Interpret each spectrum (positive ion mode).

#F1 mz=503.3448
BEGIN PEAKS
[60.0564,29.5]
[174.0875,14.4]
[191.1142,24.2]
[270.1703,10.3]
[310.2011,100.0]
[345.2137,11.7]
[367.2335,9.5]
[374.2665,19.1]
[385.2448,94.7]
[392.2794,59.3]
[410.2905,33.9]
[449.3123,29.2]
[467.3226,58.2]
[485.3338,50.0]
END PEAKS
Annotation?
Tentative composition C29H47N2O5+. This scan alone may not settle the call. RT = 313 s

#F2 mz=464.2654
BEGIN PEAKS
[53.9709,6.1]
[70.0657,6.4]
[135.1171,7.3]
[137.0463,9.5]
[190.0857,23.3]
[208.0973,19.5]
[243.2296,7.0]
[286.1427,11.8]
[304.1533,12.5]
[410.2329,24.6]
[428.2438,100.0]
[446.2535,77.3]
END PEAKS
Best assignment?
C25H38NO7+; most likely C25H37NO7 as [M+H]+. No structure assigned. Estimated probability 0.80. RT = 315 s.
Peaks:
m/z 446.2535 C25H36NO6+ (loss of H2O)
m/z 428.2438 C25H34NO5+ (loss of 2 H2O)
m/z 410.2329 C25H32NO4+ (loss of 3 H2O)
m/z 304.1533 C17H22NO4+
m/z 286.1427 C17H20NO3+
m/z 208.0973 C11H14NO3+
m/z 190.0857 C11H12NO2+
m/z 135.1171 C10H15+
m/z 70.0657 C4H8N+

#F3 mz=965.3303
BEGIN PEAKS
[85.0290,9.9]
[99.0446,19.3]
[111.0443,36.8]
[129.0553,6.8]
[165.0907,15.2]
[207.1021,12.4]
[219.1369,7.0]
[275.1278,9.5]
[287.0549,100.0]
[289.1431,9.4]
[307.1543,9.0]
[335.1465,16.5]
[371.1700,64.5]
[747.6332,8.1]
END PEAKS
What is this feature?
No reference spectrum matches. No confident formula. Low-mass fragments fit 129.0553 C6H9O3+, 111.0443 C6H7O2+, 99.0446 C5H7O2+, 85.0290 C4H5O2+. RT = 316 s

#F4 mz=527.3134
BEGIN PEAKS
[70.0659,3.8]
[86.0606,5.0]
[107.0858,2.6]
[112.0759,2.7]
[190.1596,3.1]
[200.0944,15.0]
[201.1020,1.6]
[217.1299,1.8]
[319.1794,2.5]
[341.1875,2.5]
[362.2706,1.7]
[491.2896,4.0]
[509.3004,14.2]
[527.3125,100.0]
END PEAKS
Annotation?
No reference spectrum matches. Formula candidates: C30H43N2O6+ 0.44. Low-mass fragments fit 112.0759 C6H10NO+, 107.0858 C8H11+, 86.0606 C4H8NO+, 70.0659 C4H8N+. Often a marker: 70.0659 (proline immonium); isomers are possible. RT = 318 s

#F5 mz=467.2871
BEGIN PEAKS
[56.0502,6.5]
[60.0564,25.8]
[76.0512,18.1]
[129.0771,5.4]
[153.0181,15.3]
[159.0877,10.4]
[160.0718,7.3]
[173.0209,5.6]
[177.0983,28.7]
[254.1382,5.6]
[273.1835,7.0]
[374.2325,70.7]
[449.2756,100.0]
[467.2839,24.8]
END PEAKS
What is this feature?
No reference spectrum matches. Formula candidates: C23H39N4O6+ 0.47. Losses from the precursor: H2O to 449.2756. Low-mass fragments fit 56.0502 C3H6N+. RT = 319 s

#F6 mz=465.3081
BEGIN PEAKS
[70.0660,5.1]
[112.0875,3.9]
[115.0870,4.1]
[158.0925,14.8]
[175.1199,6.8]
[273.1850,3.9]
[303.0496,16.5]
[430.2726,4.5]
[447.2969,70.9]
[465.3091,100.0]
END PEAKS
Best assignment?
Tentative composition C24H41N4O5+. Estimated probability 0.81. RT = 320 s.
Peaks:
m/z 465.3091 C24H41N4O5+ (precursor)
m/z 447.2969 C24H39N4O4+ (loss of H2O)
m/z 273.1850 C18H25O2+
m/z 175.1199 C6H15N4O2+
m/z 158.0925 C6H12N3O2+
m/z 115.0870 C5H11N2O+
m/z 112.0875 C5H10N3+
m/z 70.0660 C4H8N+

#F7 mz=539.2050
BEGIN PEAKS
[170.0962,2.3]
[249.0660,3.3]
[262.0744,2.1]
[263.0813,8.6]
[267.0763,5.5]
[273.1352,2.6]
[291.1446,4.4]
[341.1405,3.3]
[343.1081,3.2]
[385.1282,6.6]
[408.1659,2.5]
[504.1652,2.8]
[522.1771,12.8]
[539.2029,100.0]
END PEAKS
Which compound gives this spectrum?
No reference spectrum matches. Formula candidates: C28H31N2O9+ 0.29. Losses from the precursor: NH3 to 522.1771. Low-mass fragments fit 170.0962 C12H12N+. RT = 322 s

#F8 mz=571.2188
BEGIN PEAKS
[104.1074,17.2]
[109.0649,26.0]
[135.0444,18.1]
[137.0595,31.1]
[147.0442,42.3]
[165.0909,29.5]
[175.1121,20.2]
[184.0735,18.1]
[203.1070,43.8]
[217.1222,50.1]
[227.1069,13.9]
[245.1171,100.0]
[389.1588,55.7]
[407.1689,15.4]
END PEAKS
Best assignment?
Tentative composition C30H35O11+. Estimated probability 0.63. RT = 323 s.
Peaks:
m/z 407.1689 C21H27O8+
m/z 389.1588 C21H25O7+
m/z 245.1171 C15H17O3+
m/z 227.1069 C15H15O2+
m/z 217.1222 C14H17O2+
m/z 203.1070 C13H15O2+
m/z 184.0735 C9H12O4+•
m/z 175.1121 C12H15O+
m/z 165.0909 C10H13O2+
m/z 147.0442 C9H7O2+
m/z 137.0595 C8H9O2+
m/z 135.0444 C8H7O2+
m/z 109.0649 C7H9O+

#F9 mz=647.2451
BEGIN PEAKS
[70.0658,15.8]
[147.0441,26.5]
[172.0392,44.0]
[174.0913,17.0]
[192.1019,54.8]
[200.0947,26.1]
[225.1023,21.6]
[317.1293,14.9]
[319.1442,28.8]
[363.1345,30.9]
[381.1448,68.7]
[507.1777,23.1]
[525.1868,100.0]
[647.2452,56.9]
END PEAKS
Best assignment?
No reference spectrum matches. No confident formula. Low-mass fragments fit 70.0658 C4H8N+. Often a marker: 70.0658 (proline immonium); isomers are possible. RT = 327 s

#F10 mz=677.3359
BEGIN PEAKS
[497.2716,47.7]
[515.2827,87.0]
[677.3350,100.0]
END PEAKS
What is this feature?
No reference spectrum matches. No confident formula. Losses from the precursor: C6H10O5 to 515.2827, C6H12O6 to 497.2716. RT = 327 s

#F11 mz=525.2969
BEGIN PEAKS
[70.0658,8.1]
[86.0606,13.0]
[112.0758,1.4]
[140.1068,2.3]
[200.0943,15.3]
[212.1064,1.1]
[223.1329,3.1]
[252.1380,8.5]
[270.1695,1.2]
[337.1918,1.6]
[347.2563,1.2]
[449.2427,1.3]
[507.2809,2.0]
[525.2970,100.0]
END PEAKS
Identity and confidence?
Tentative composition C30H41N2O6+. This scan alone may not settle the call. Estimated probability 0.68. RT = 328 s.
Peaks:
m/z 525.2970 C30H41N2O6+ (precursor)
m/z 449.2427 C27H33N2O4+ (loss of C3H8O2)
m/z 337.1918 C21H25N2O2+
m/z 270.1695 C14H24NO4+
m/z 252.1380 C17H18NO+
m/z 223.1329 C13H19O3+
m/z 212.1064 C14H14NO+
m/z 200.0943 C12H12N2O+•
m/z 140.1068 C8H14NO+
m/z 112.0758 C6H10NO+
m/z 86.0606 C4H8NO+
m/z 70.0658 C4H8N+

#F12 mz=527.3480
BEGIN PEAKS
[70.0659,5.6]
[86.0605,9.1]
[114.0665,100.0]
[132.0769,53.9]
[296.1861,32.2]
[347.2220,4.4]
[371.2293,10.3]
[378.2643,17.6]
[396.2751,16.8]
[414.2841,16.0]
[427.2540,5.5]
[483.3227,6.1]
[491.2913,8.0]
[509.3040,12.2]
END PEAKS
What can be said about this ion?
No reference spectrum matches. No confident formula. Low-mass fragments fit 86.0605 C4H8NO+, 70.0659 C4H8N+. RT = 331 s

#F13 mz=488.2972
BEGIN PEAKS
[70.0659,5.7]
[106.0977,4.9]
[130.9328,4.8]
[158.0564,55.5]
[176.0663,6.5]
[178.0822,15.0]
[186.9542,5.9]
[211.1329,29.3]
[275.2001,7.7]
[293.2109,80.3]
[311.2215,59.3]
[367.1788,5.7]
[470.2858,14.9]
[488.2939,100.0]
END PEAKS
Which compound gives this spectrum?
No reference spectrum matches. No confident formula. Losses from the precursor: H2O to 470.2858. Low-mass fragments fit 106.0977 C3H12N3O+, 70.0659 C4H8N+. RT = 331 s

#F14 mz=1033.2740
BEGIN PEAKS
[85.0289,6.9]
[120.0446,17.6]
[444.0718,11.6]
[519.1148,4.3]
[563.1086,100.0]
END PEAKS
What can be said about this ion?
Tentative composition C45H54NaO26+. This ion alone may not settle the call. Much of the strong signal is not assigned to this ion. RT = 334 s

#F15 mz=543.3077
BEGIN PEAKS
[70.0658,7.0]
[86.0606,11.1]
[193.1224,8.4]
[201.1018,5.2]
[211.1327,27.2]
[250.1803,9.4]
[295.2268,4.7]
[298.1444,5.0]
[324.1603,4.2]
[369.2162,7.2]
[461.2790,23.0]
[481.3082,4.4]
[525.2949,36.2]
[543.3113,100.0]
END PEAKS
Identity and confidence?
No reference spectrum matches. Formula candidates: C30H43N2O7+ 0.60. Under C30H43N2O7+: fragments: 525.2949 C30H41N2O6+, 481.3082 C29H41N2O4+, 461.2790 C29H37N2O3+, 369.2162 C22H29N2O3+, 324.1603 C20H22NO3+, 298.1444 C18H20NO3+, 295.2268 C18H31O3+, 250.1803 C15H24NO2+, 211.1327 C12H19O3+, 201.1018 C12H13N2O+, 193.1224 C12H17O2+, 86.0606 C4H8NO+, 70.0658 C4H8N+. RT = 334 s

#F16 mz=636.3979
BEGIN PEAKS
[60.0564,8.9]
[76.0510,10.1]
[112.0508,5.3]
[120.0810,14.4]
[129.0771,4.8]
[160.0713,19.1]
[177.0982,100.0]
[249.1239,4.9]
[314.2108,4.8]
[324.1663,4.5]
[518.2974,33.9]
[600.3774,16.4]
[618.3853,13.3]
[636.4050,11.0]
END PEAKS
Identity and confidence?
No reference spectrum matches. No confident formula. Losses from the precursor: 2 H2O to 600.3774. Low-mass fragments fit 120.0810 C8H10N+. RT = 335 s

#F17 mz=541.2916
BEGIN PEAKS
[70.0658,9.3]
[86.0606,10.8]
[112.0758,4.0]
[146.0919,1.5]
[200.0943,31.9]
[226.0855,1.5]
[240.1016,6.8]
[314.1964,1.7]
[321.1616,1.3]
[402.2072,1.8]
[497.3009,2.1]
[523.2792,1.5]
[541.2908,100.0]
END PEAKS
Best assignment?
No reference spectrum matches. No confident formula. Low-mass fragments fit 112.0758 C6H10NO+, 86.0606 C4H8NO+, 70.0658 C4H8N+. Often a marker: 70.0658 (proline immonium); isomers are possible. RT = 336 s

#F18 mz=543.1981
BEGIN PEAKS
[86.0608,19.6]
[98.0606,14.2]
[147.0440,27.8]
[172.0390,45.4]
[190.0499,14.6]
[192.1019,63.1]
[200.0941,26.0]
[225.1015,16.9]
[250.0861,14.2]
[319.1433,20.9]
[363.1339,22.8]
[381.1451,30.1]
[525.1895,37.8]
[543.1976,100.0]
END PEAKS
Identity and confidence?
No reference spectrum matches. Formula candidates: C27H31N2O10+ 0.23. Losses from the precursor: H2O to 525.1895, C6H10O5 to 381.1451, C6H12O6 to 363.1339. Low-mass fragments fit 98.0606 C5H8NO+, 86.0608 C4H8NO+. RT = 338 s

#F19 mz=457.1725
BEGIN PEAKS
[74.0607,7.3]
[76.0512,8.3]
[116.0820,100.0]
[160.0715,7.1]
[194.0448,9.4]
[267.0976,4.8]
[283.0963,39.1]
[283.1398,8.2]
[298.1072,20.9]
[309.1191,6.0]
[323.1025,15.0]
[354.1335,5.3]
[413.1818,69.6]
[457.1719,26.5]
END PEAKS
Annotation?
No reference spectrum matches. Formula candidates: C22H25N4O7+ 0.19. Losses from the precursor: CO2 to 413.1818. Low-mass fragments fit 74.0607 C3H8NO+. RT = 338 s

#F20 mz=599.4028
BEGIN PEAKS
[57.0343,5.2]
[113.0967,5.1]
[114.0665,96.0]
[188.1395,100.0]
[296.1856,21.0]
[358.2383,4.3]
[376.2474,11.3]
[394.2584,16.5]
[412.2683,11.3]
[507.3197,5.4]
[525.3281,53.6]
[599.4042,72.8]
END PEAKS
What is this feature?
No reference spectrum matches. No confident formula. Low-mass fragments fit 113.0967 C7H13O+, 57.0343 C3H5O+. RT = 338 s

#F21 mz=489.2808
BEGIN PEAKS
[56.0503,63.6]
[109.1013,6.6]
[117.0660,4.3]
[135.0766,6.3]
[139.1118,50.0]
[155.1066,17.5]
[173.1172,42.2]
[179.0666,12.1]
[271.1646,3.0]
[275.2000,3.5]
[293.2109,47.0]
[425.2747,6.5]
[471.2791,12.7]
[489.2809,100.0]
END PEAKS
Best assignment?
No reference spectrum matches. Formula candidates: C23H41N2O9+ 0.36. Low-mass fragments fit 139.1118 C9H15O+, 117.0660 C4H9N2O2+, 109.1013 C8H13+, 56.0503 C3H6N+. RT = 341 s

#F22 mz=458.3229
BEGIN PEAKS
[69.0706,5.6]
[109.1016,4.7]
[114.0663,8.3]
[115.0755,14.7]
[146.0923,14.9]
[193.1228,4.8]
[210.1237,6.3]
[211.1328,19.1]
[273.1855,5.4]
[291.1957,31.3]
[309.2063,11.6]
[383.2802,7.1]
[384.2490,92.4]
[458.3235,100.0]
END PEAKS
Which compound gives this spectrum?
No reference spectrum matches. Formula candidates: C23H44N3O6+ 0.23. Low-mass fragments fit 146.0923 C5H12N3O2+, 115.0755 C6H11O2+, 114.0663 C4H8N3O+, 109.1016 C8H13+, 69.0706 C5H9+. RT = 343 s

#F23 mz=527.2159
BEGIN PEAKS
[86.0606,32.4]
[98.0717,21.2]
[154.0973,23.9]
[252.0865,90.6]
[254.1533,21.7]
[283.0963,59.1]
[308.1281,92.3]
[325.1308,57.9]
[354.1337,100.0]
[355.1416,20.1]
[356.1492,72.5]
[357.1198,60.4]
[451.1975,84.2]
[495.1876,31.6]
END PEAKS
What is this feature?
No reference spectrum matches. No confident formula. Low-mass fragments fit 154.0973 C7H12N3O+, 86.0606 C4H8NO+. RT = 344 s

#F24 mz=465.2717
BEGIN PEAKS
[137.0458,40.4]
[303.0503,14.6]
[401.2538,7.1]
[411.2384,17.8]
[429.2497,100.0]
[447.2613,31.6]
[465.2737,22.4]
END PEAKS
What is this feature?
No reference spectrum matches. Formula candidates: C23H37N4O6+ 0.28. Losses from the precursor: H2O to 447.2613, 2 H2O to 429.2497. RT = 347 s

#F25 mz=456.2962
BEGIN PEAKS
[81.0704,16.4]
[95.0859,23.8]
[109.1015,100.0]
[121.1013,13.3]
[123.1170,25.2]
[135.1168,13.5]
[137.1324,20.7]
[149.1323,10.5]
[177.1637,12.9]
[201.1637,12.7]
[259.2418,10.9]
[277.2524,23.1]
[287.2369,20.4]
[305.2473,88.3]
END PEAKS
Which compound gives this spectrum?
Tentative composition C24H42NO7+. Estimated probability 0.79. RT = 347 s.
Peaks:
m/z 305.2473 C20H33O2+
m/z 287.2369 C20H31O+
m/z 277.2524 C19H33O+
m/z 259.2418 C19H31+
m/z 201.1637 C15H21+
m/z 177.1637 C13H21+
m/z 149.1323 C11H17+
m/z 137.1324 C10H17+
m/z 135.1168 C10H15+
m/z 123.1170 C9H15+
m/z 121.1013 C9H13+
m/z 109.1015 C8H13+
m/z 95.0859 C7H11+
m/z 81.0704 C6H9+

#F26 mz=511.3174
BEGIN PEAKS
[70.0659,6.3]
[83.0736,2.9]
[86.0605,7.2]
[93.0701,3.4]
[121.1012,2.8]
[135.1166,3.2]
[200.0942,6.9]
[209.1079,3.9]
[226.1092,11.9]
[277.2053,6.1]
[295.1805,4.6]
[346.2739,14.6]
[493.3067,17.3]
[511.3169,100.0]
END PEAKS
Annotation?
Tentative composition C30H43N2O5+. Estimated probability 0.57. RT = 348 s.
Peaks:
m/z 511.3169 C30H43N2O5+ (precursor)
m/z 493.3067 C30H41N2O4+ (loss of H2O)
m/z 346.2739 C22H36NO2+
m/z 295.1805 C19H23N2O+
m/z 277.2053 C17H27NO2+•
m/z 226.1092 C14H14N2O+•
m/z 209.1079 C14H13N2+
m/z 200.0942 C12H12N2O+•
m/z 135.1166 C10H15+
m/z 121.1012 C9H13+
m/z 93.0701 C7H9+
m/z 86.0605 C4H8NO+
m/z 70.0659 C4H8N+

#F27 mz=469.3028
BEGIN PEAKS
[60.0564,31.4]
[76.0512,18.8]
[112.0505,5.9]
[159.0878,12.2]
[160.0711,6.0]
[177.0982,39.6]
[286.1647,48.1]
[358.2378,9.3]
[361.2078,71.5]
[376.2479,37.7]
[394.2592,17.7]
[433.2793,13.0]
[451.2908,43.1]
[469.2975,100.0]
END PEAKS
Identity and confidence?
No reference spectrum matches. Formula candidates: C23H41N4O6+ 0.39. Low-mass fragments fit 112.0505 C4H6N3O+. RT = 348 s

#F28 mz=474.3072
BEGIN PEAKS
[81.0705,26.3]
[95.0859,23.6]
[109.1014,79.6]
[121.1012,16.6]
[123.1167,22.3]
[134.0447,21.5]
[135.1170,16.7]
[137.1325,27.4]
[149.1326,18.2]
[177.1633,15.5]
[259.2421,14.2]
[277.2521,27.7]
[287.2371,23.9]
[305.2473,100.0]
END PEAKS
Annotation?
Tentative composition C24H44NO8+. This ion alone may not settle the call. Estimated probability 0.58. RT = 348 s.
Peaks:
m/z 305.2473 C20H33O2+
m/z 277.2521 C19H33O+
m/z 259.2421 C19H31+
m/z 177.1633 C13H21+
m/z 149.1326 C11H17+
m/z 137.1325 C10H17+
m/z 135.1170 C10H15+
m/z 134.0447 C4H8NO4+
m/z 123.1167 C9H15+
m/z 121.1012 C9H13+
m/z 109.1014 C8H13+
m/z 95.0859 C7H11+
m/z 81.0705 C6H9+

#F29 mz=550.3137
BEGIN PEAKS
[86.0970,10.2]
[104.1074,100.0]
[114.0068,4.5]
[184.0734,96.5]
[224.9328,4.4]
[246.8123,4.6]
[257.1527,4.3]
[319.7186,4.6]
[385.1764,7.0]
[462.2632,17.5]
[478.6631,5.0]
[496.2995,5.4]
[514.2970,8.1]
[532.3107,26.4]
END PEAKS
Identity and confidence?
A weak lead: LPC 18:3;O2, C26H48NO9P, [M+H]+. Estimated probability 0.75. RT = 350 s.
Peaks:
m/z 462.2632 C22H41NO7P+ (loss of C4H8O2)
m/z 184.0734 C5H15NO4P+
m/z 104.1074 C5H14NO+
m/z 86.0970 C5H12N+

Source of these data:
Species: Indigofera suffruticosa
Instrument: Orbitrap Fusion
Setting: botanical garden, adult live plants
Title: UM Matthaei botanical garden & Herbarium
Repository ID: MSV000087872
